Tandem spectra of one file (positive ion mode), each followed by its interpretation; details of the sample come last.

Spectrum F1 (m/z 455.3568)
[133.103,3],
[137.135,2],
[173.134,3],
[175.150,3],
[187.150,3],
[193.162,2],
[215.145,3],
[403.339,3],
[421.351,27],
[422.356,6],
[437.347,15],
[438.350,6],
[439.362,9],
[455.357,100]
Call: The ion is C30H47O3+. This scan alone may not settle the call. Eluted at 485 s.

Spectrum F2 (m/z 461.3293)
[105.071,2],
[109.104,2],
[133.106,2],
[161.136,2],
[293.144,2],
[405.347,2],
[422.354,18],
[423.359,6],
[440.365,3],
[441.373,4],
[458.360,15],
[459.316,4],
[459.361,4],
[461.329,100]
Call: Formula: undetermined. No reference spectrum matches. Eluted at 486 s.

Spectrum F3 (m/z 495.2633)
[89.062,25],
[133.087,42],
[251.048,21],
[307.112,24] C16H20O4P+,
[363.174,50],
[364.179,16],
[365.202,15],
[385.153,46],
[429.340,14],
[439.201,19] C26H32O4P+,
[441.216,100] C26H34O4P+,
[442.221,17],
[493.335,79],
[495.262,51] C30H40O4P+ precursor
Call: Tentative composition C30H40O4P+. This scan alone may not settle the call. Confidence 0.75. Eluted at 486 s.
Candidates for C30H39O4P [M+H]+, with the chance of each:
- tris(4-tert-butylphenyl) phosphate, CC(C)(C)c1ccc(OP(=O)(Oc2ccc(C(C)(C)C)cc2)Oc2ccc(C(C)(C)C)cc2)cc1 (25%)
- tris[4-(2-methylpropyl)phenyl] phosphate, CC(C)Cc1ccc(OP(=O)(Oc2ccc(CC(C)C)cc2)Oc2ccc(CC(C)C)cc2)cc1 (9%)
- Tris(tert-butylphenyl) phosphate, CC(C)(C)c1ccccc1OP(=O)(Oc1ccccc1C(C)(C)C)Oc1ccccc1C(C)(C)C (4%)
- other (62%)

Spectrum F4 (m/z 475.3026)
[147.119,3],
[175.018,3],
[251.050,94],
[252.053,12],
[269.058,2],
[307.113,100] C16H20O4P+,
[308.117,18],
[363.176,96] C20H28O4P+,
[364.180,20],
[419.239,10] C24H36O4P+,
[420.243,2],
[472.338,6],
[472.374,4],
[473.340,4]
Call: Ion C28H44O4P+, likely [M+H]+ of C28H43O4P; structure open. Class: Organic phosphoric acids and derivatives. Confidence 0.90. Eluted at 487 s.
Candidates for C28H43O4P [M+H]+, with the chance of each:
- bis(2,4-ditert-butylphenyl) hydrogen phosphate, CC(C)(C)c1ccc(OP(=O)(O)Oc2ccc(C(C)(C)C)cc2C(C)(C)C)c(C(C)(C)C)c1 (30%)
- bis(2,6-ditert-butylphenyl) hydrogen phosphate, CC(C)(C)c1cccc(C(C)(C)C)c1OP(=O)(O)Oc1c(C(C)(C)C)cccc1C(C)(C)C (7%)
- CC(C)(C)CC(C)(C)c1ccc(OP(=O)(O)Oc2ccc(C(C)(C)CC(C)(C)C)cc2)cc1 (4%)
- bis(3,5-ditert-butylphenyl) hydrogen phosphate, CC(C)(C)c1cc(OP(=O)(O)Oc2cc(C(C)(C)C)cc(C(C)(C)C)c2)cc(C(C)(C)C)c1 (3%)
- other (56%)

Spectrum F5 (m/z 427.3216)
[121.103,5] C9H13+,
[187.115,6],
[201.130,6] C14H17O+,
[225.165,9] C17H21+,
[243.178,8] C17H23O+,
[289.183,10] C18H25O3+,
[311.247,5],
[339.273,11] C24H35O+,
[340.281,31],
[353.289,7] C25H37O+,
[381.320,57] C27H41O+,
[382.323,18],
[409.313,9] C28H41O2+,
[427.320,100] C28H43O3+ precursor
Call: The ion is C28H43O3+. This scan alone may not settle the call. Confidence 0.96. Eluted at 487 s.

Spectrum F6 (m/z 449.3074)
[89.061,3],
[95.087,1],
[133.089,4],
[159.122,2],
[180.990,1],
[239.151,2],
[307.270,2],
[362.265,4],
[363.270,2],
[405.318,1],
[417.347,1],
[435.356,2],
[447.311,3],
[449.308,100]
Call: Tentative composition C28H42NaO3+. This ion alone may not settle the call. Eluted at 487 s.

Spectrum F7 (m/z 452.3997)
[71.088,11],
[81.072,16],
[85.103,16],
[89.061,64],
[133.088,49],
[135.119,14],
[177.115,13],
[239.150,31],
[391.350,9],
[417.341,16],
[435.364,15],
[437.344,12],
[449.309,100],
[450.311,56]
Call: Tentative composition C24H54NO6+. This scan alone may not settle the call. Eluted at 489 s.

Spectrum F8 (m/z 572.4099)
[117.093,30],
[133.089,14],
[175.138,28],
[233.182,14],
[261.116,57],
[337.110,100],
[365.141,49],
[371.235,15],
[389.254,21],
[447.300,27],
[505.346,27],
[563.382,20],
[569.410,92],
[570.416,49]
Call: Tentative composition C31H58NO8+. The call may need more than this one scan. Much of the strong signal is not assigned to this ion. Eluted at 492 s.

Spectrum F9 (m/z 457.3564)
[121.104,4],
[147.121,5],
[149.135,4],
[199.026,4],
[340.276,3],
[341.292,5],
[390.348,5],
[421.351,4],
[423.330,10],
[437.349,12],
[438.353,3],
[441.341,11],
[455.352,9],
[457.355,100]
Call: Tentative composition C30H47O3+. The selected precursor is its M+2 isotope peak. Eluted at 493 s.

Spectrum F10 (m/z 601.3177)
[177.031,4],
[179.070,15],
[259.037,18],
[315.101,42],
[316.104,6],
[443.185,4] C19H33NaO8P+,
[471.181,11] C20H33NaO9P+,
[499.248,12],
[501.263,5],
[527.244,16] C24H41NaO9P+,
[528.247,5],
[545.255,18] C24H43NaO10P+,
[546.258,4],
[601.318,100] C28H51NaO10P+ precursor
Call: Ion C28H51NaO10P+, likely [M+Na]+ of C28H51O10P; structure open. This scan alone may not settle the call. Confidence 0.75. Eluted at 495 s.

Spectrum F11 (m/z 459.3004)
[109.029,5] C6H5O2+,
[125.024,5] C6H5O3+,
[127.041,42] C6H7O3+,
[128.044,4],
[153.021,32] C7H5O4+,
[157.016,3],
[171.032,13],
[181.014,5] C8H5O5+,
[199.027,100] C8H7O6+,
[200.028,7],
[217.038,16],
[421.351,4],
[423.328,4],
[457.354,64]
Call: Ion C24H43O8+, likely [M+H]+ of C24H42O8; structure open. Class: Carboxylic acids and derivatives. This scan alone may not settle the call. Confidence 0.83. Eluted at 496 s.
Candidates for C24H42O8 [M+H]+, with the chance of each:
- tetrabutyl butane-1,2,3,4-tetracarboxylate, CCCCOC(=O)CC(C(=O)OCCCC)C(CC(=O)OCCCC)C(=O)OCCCC (30%)
- tetrakis(2-methylpropyl) butane-1,2,3,4-tetracarboxylate, CC(C)COC(=O)CC(C(=O)OCC(C)C)C(CC(=O)OCC(C)C)C(=O)OCC(C)C (10%)
- tetrabutan-2-yl butane-1,2,3,4-tetracarboxylate, CCC(C)OC(=O)CC(C(=O)OC(C)CC)C(CC(=O)OC(C)CC)C(=O)OC(C)CC (4%)
- tetratert-butyl butane-1,2,3,4-tetracarboxylate, CC(C)(C)OC(=O)CC(C(=O)OC(C)(C)C)C(CC(=O)OC(C)(C)C)C(=O)OC(C)(C)C (3%)
- other (53%)

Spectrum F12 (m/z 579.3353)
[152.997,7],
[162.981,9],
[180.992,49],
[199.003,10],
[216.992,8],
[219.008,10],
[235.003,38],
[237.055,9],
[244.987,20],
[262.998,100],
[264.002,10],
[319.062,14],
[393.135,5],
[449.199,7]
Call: Tentative composition C28H52O10P+. This scan alone may not settle the call. Eluted at 496 s.

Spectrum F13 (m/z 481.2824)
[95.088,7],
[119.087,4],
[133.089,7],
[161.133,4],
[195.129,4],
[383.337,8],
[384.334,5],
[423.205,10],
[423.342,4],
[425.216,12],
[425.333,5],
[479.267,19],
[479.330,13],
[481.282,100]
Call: Tentative composition C32H37N2O2+. This scan alone may not settle the call. Eluted at 497 s.

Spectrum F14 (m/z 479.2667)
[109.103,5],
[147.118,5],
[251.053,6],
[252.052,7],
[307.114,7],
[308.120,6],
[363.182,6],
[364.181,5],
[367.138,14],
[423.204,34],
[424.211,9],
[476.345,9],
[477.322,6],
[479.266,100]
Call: Mass differences fit C4H8 to 423.204. Low-mass fragments fit 109.103 C8H13+. Formula: undetermined. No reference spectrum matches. Eluted at 499 s.

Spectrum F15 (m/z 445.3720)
[95.088,27],
[107.087,20] C8H11+,
[135.119,17] C10H15+,
[147.119,17] C11H15+,
[173.098,18] C12H13O+,
[175.113,20] C12H15O+,
[191.108,36] C12H15O2+,
[247.245,16] C18H31+,
[269.194,18],
[287.204,37] C19H27O2+,
[409.351,28] C29H45O+,
[427.365,46],
[428.365,17],
[443.339,100]
Call: Ion C29H49O3+, likely [M+H]+ of C29H48O3; structure open. This scan alone may not settle the call. Confidence 0.70. Eluted at 500 s.

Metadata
Organism or sample type: Homo sapiens
Acquired on: maXis
Preparation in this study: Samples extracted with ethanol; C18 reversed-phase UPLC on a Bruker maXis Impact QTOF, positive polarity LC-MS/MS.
Clinical group: healthy late preterm infant
Material: oral cavity swab
Method: C18 RP-UPLC maXis Impact positive mode
Tags: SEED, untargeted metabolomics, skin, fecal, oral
